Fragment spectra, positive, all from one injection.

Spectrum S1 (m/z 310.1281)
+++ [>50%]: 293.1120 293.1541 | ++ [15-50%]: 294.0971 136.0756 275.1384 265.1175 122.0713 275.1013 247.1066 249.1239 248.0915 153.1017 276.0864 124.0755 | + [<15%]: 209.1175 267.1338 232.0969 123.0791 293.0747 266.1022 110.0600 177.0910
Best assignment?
Fragments with one fitting formula: 153.1017 C8H13N2O+, 136.0756 C8H10NO+, 124.0755 C7H10NO+, 122.0713 C6H8N3+, 110.0600 C6H8NO+. Retention 1.8 min.

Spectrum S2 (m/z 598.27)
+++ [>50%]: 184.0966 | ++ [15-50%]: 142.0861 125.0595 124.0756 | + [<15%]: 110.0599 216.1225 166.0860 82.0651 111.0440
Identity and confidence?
Fragments with one fitting formula: 142.0861 C7H12NO2+, 125.0595 C7H9O2+, 124.0756 C7H10NO+, 110.0599 C6H8NO+. Retention 2.7 min.

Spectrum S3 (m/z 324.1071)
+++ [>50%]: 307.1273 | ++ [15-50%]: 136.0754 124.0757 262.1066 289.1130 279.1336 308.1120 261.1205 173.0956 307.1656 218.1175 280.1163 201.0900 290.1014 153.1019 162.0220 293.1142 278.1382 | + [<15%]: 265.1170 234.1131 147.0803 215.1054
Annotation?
Fragments with one fitting formula: 153.1019 C8H13N2O+, 136.0754 C8H10NO+, 124.0757 C7H10NO+. Retention 2.9 min.
